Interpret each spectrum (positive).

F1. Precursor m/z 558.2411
86.0962:44[C5H12N+] 101.0710:6[C4H9N2O+] 120.0807:7[C8H10N+] 185.0922:8[C8H13N2O3+] 213.1237:8[C10H17N2O3+] 229.1174:7[C10H17N2O4+] 230.1149:12 231.0980:100[C9H15N2O5+] 283.1453:7 517.4280:7
-> Tentative composition C23H36N5O11+. Another ion of the same compound would help confirm this. (p = 0.57). Eluted at 3.0 min.

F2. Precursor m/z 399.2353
70.0650:77[C4H8N+] 112.0867:26[C5H10N3+] 157.1082:27[C6H13N4O+] 199.1077:21[C9H15N2O3+] 227.1027:16[C10H15N2O4+ (loss of C7H16N4O)] 241.1294:41[C10H17N4O3+ (loss of C7H14N2O2)] 258.1559:43[C10H20N5O3+ (loss of C7H11NO2)] 286.1511:100[C11H20N5O4+ (loss of C6H11NO)] 371.2395:50[C16H31N6O4+ (loss of CO)] 399.2344:22[C17H31N6O5+ precursor]
-> Tentative composition C17H31N6O5+. (p = 0.54). Eluted at 3.3 min.

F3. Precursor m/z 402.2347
70.0648:10[C4H8N+] 72.0806:58[C4H10N+] 86.0963:11[C5H12N+] 127.0861:10[C6H11N2O+] 141.1023:14[C7H13N2O+] 169.0975:13[C8H13N2O2+] 186.1237:100[C8H16N3O2+] 214.1196:15 227.0853:17 298.1751:9[C14H24N3O4+ (loss of C3H8N2O2)]
-> Tentative composition C17H32N5O6+. (p = 0.51). Eluted at 3.3 min.

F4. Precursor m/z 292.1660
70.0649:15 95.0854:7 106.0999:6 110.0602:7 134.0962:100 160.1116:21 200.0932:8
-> Ranked ion formulas (unconfirmed): C15H22N3O3+, score 0.83. Under C15H22N3O3+: fragments: 160.1116 C11H14N+, 134.0962 C9H12N+, 110.0602 C6H8NO+, 95.0854 C7H11+, 70.0649 C4H8N+. Eluted at 3.3 min.

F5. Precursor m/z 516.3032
70.0649:42[C4H8N+] 72.0806:35[C4H10N+] 86.0962:76[C5H12N+] 159.0763:16[C6H11N2O3+] 159.1128:26[C7H15N2O2+] 171.1492:24[C9H19N2O+] 217.1187:100[C9H17N2O4+] 256.1663:17 261.1446:13[C11H21N2O5+] 314.1717:15
-> C23H42N5O8+; most likely C23H41N5O8 as [M+H]+. No structure assigned. This scan alone may not settle the call. (p = 0.89). Eluted at 3.5 min.

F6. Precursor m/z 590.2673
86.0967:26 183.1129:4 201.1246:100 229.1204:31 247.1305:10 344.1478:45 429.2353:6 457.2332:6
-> C24H40N5O12+; most likely C24H39N5O12 as [M+H]+. No structure assigned. Eluted at 3.5 min.

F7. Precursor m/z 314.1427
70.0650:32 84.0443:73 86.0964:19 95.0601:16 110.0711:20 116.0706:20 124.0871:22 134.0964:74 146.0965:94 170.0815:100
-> Ranked ion formulas (unconfirmed): C15H24NO4S+, score 0.22. Low-mass fragments fit 170.0815 C8H12NO3+, 146.0965 C10H12N+, 134.0964 C9H12N+, 124.0871 C6H10N3+, 116.0706 C5H10NO2+, 110.0711 C5H8N3+, 95.0601 C5H7N2+, 86.0964 C5H12N+, 84.0443 C4H6NO+, 70.0650 C4H8N+. Eluted at 3.0 min.

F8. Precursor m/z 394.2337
70.0649:15[C4H8N+] 72.0805:34[C4H10N+] 86.0962:100[C5H12N+] 134.0964:26[C9H12N+] 160.1125:14[C11H14N+] 185.1650:48[C10H21N2O+] 201.1384:37[C13H17N2+ (loss of C7H15NO5)] 260.1765:16[C17H24O2+•] 335.1978:23 394.2354:70[C20H32N3O5+ precursor]
-> Tentative composition C20H32N3O5+. (p = 0.58). Eluted at 3.1 min.

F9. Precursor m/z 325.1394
69.0331:13[C4H5O+] 70.0648:11[C4H8N+] 71.0490:6[C4H7O+] 81.0331:19[C5H5O+] 86.0963:5[C5H12N+] 99.0441:5[C5H7O2+] 173.0718:4 175.0866:9[C10H11N2O+ (loss of C5H10O5)] 191.0814:100[C10H11N2O2+ (loss of C5H10O4)] 307.1295:4
-> Likely Quinoxalinedione + 2Methyl +, Cc1cc2[nH]c(=O)c(=O)n(CC(O)C(O)C(O)CO)c2cc1C (C15H20N2O6, [M+H]+). Likely class: Diazanaphthalenes. (p = 0.75). Eluted at 3.4 min.
Possible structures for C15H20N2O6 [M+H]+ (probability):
- Quinoxalinedione + 2Methyl +, Cc1cc2[nH]c(=O)c(=O)n(CC(O)C(O)C(O)CO)c2cc1C (0.75)
- something else (0.25)

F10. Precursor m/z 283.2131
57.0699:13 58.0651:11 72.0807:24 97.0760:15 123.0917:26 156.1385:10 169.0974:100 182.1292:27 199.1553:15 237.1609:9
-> Ranked ion formulas (unconfirmed): C14H27N4O2+, score 0.35. Low-mass fragments fit 169.0974 C8H13N2O2+, 156.1385 C9H18NO+, 123.0917 C7H11N2+, 97.0760 C5H9N2+, 72.0807 C4H10N+, 58.0651 C3H8N+, 57.0699 C4H9+. Eluted at 3.5 min.

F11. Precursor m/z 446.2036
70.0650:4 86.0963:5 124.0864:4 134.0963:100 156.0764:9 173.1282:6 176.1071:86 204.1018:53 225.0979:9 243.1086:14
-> Ranked ion formulas (unconfirmed): C21H28N5O6+, score 0.43. Low-mass fragments fit 173.1282 C8H17N2O2+, 156.0764 C6H10N3O2+, 134.0963 C9H12N+, 86.0963 C5H12N+. Eluted at 3.1 min.

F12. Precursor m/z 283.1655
57.0696:18[C4H9+] 58.0649:17[C3H8N+] 72.0804:38[C4H10N+] 97.0758:18[C5H9N2+ (loss of C9H14O4)] 123.0914:21[C7H11N2+ (loss of C7H12O4)] 128.0818:14 169.0971:100[C8H13N2O2+ (loss of C6H10O2)] 182.1289:43 199.1553:16 283.1661:83[C14H23N2O4+ precursor]
-> Tentative composition C14H23N2O4+. (p = 0.51). Eluted at 3.4 min.

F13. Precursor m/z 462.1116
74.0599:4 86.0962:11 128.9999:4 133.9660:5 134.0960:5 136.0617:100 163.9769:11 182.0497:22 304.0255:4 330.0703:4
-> Low-mass fragments fit 136.0617 C5H6N5+, 134.0960 C9H12N+, 86.0962 C5H12N+. Eluted at 3.5 min.

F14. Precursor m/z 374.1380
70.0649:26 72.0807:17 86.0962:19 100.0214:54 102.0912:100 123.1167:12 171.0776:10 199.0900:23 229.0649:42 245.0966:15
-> Low-mass fragments fit 123.1167 C9H15+, 102.0912 C5H12NO+, 86.0962 C5H12N+, 72.0807 C4H10N+, 70.0649 C4H8N+. Eluted at 3.4 min.

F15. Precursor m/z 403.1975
70.0653:89[C4H8N+] 72.0809:26[C4H10N+] 86.0967:69[C5H12N+] 129.1029:36[C6H13N2O+] 130.0658:33[C9H8N+] 143.1187:27 159.0927:61 170.0612:100 217.1201:72[C12H15N3O+•] 247.1306:13[C13H17N3O2+•]
-> The ion is C20H27N4O5+. Likely class: Carboxylic acids and derivatives. (p = 1.00). Eluted at 3.5 min.

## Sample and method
Organism or sample type: Amycolatopsis japonicum
Instrument: Orbitrap ID-X
Preparation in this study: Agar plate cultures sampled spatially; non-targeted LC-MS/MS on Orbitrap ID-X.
Setting: agar plate
Genotype: EDDS gene deletion mutant
Study: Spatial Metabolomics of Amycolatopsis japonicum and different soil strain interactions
